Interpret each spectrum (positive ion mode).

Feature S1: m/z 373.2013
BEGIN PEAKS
247.1691,0.086 (C16H23O2+)
265.1797,0.288 (C16H25O3+)
275.1640,0.176 (C17H23O3+)
279.1954,0.046
293.1746,1.000 (C17H25O4+)
307.1902,0.098 (C18H27O4+)
325.2009,0.071
END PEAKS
Ion formula probably C22H29O5+. (p = 0.89). Retention 9.3 min.

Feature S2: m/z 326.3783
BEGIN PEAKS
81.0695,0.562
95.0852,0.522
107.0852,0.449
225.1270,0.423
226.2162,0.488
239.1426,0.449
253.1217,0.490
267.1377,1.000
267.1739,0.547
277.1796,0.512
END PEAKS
Ion formula probably C22H48N+. The call may need more than this one scan. Much of the strong signal is not assigned to this ion. Retention 9.3 min.

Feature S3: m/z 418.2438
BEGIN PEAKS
101.0595,0.047 (C5H9O2+)
111.0438,0.167 (C6H7O2+)
129.0544,0.084 (C6H9O3+)
183.1014,0.048 (C10H15O3+)
201.1118,0.421 (C10H17O4+)
255.1588,0.044 (C14H23O4+)
273.1691,0.065 (C14H25O5+)
401.2163,1.000 (C20H33O8+)
END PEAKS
[M+NH4]+ of C20H32O8; best candidate, uncertain: (AA-BD)2 cylic, O=C1CCCCC(=O)OCCCCOC(=O)CCCCC(=O)OCCCCO1. Likely class: Carboxylic acids and derivatives. (p = 0.69). Retention 9.3 min.
Candidates for C20H32O8 [M+NH4]+, with the chance of each: (AA-BD)2 cylic, O=C1CCCCC(=O)OCCCCOC(=O)CCCCC(=O)OCCCCO1 (69%); other (31%)

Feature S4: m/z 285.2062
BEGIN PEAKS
95.0852,0.475 (C7H11+)
119.0852,0.421 (C9H11+)
169.1009,0.459 (C13H13+)
183.1166,0.510 (C14H15+)
197.1322,0.531 (C15H17+)
211.1115,0.520
211.1479,0.412
225.1271,1.000
225.1635,0.407
235.1689,0.632 (C15H23O2+)
END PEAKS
C16H29O4+; most likely C16H28O4 as [M+H]+. No structure assigned. (p = 0.88). Retention 9.4 min.

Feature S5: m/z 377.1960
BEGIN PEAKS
140.0373,0.474
205.1221,0.314 (C13H17O2+)
271.1327,0.278 (C17H19O3+)
285.1484,0.301 (C18H21O3+)
299.1640,0.379 (C19H23O3+)
317.1745,0.440 (C19H25O4+)
327.2316,0.295
345.1694,0.669 (C20H25O5+)
359.1851,0.373 (C21H27O5+)
377.1954,1.000 (C21H29O6+ precursor)
END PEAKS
C21H29O6+; most likely C21H28O6 as [M+H]+. No structure assigned. (p = 0.70). Retention 9.4 min.

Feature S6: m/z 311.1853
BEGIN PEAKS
69.0696,0.895 (C5H9+)
71.0852,0.705 (C5H11+)
95.0853,0.825 (C7H11+)
109.1010,0.705 (C8H13+)
123.0802,0.702 (C8H11O+)
143.0700,0.679 (C7H11O3+)
201.1272,0.697 (C14H17O+)
237.1272,1.000
251.1065,0.692
251.1430,0.960
END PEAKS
C17H27O5+; most likely C17H26O5 as [M+H]+. No structure assigned. A better scan would help confirm this. (p = 0.79). Retention 9.4 min.

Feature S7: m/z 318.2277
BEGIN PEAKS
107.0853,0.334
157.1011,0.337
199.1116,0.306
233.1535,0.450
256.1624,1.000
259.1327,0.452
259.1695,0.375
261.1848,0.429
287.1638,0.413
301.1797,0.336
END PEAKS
Ion formula C16H32NO5+; adduct and structure open. A better scan would help confirm this. Much of the strong signal is not assigned to this ion. Retention 9.5 min.

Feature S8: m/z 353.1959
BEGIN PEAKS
83.0488,0.662 (C5H7O+)
95.0852,0.911 (C7H11+)
109.1009,0.780 (C8H13+)
121.1008,0.715 (C9H13+)
133.1008,0.678 (C10H13+)
233.0805,0.868
279.1377,0.663
293.1533,1.000
303.1951,0.832
321.1691,0.863 (C18H25O5+)
END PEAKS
Ion formula probably C19H29O6+. (p = 0.83). Retention 9.5 min.

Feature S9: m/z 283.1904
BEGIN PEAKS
81.0696,0.637 (C6H9+)
95.0853,0.735 (C7H11+)
107.0853,0.559 (C8H11+)
109.1010,0.621 (C8H13+)
135.1166,0.600 (C10H15+)
195.1166,0.619 (C15H15+)
209.1323,0.685
223.1115,1.000
223.1479,0.855
251.1640,0.483 (C15H23O3+)
END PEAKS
Ion formula probably C16H27O4+. (p = 0.75). Retention 9.5 min.

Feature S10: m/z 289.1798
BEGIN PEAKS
93.0696,0.176 (C7H9+)
95.0852,0.194 (C7H11+)
119.0852,0.193 (C9H11+)
173.0958,0.176 (C12H13O+)
176.1512,0.224
177.0907,0.187 (C11H13O2+)
229.1220,0.240 (C15H17O2+)
258.1779,0.743
271.1690,0.214 (C18H23O2+)
289.1795,1.000 (C18H25O3+ precursor)
END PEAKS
Ion formula probably C18H25O3+. (p = 0.84). Retention 9.5 min.

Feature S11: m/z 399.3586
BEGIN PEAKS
95.0852,0.055 (C7H11+)
107.0852,0.059 (C8H11+)
109.1009,0.053 (C8H13+)
293.1536,0.052
296.2945,1.000 (C19H38NO+)
321.1846,0.051
339.1588,0.050
339.1952,0.078
367.1901,0.081
381.2060,0.072
END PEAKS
Tentatively pendecamaine, CCCCCCCCCCCCCCCC(=O)NCCC[N+](C)(C)CC(=O)[O-] or a related isomer (C23H46N2O3, [M+H]+). Likely class: Carboxylic acids and derivatives. (p = 0.56). Retention 9.6 min.
Candidates for C23H46N2O3 [M+H]+, with the chance of each: pendecamaine, CCCCCCCCCCCCCCCC(=O)NCCC[N+](C)(C)CC(=O)[O-] (56%); other (44%)

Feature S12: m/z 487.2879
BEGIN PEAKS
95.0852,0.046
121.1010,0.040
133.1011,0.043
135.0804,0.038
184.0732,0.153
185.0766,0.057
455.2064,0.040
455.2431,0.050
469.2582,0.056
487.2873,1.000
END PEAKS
Small ions: 135.0804 C9H11O+, 133.1011 C10H13+, 121.1010 C9H13+, 95.0852 C7H11+. Retention 9.6 min.

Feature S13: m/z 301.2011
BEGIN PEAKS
81.0696,0.148 (C6H9+)
83.0489,0.138 (C5H7O+)
95.0853,0.144 (C7H11+)
111.0439,0.388 (C6H7O2+)
121.1010,0.125 (C9H13+)
163.1480,0.151 (C12H19+)
181.1585,0.557 (C12H21O+)
209.1534,0.191 (C13H21O2+)
237.1483,0.449 (C14H21O3+)
255.1589,1.000 (C14H23O4+)
END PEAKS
C16H29O5+; most likely C16H28O5 as [M+H]+. No structure assigned. (p = 0.86). Retention 9.6 min.

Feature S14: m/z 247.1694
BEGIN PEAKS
124.0867,0.445
131.0853,0.297 (C10H11+)
133.1009,0.206 (C10H13+)
145.1009,0.376 (C11H13+)
159.1166,0.392 (C12H15+)
173.0959,0.252 (C12H13O+)
173.1322,0.379 (C13H17+)
187.1115,0.398 (C13H15O+)
187.1479,0.310 (C14H19+)
247.1690,1.000 (C16H23O2+ precursor)
END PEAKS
Ion formula C16H23O2+; adduct and structure open. (p = 1.00). Retention 9.7 min.

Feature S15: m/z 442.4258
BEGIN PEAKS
81.0697,0.021 (C6H9+)
88.0755,0.100 (C4H10NO+)
95.0854,0.027 (C7H11+)
99.0439,0.022 (C5H7O2+)
121.1011,0.024 (C9H13+)
199.1692,0.508 (C12H23O2+)
270.2790,0.364 (C17H36NO+)
442.4251,1.000 (C27H56NO3+ precursor)
END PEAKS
Ion formula probably C27H56NO3+. (p = 0.79). Retention 9.7 min.

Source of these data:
MS platform: Orbitrap Fusion Lumos
Sample: material: marine dissolved organic matter; method: positive mode, MS2, Orbitrap Fusion Lumos
Dataset: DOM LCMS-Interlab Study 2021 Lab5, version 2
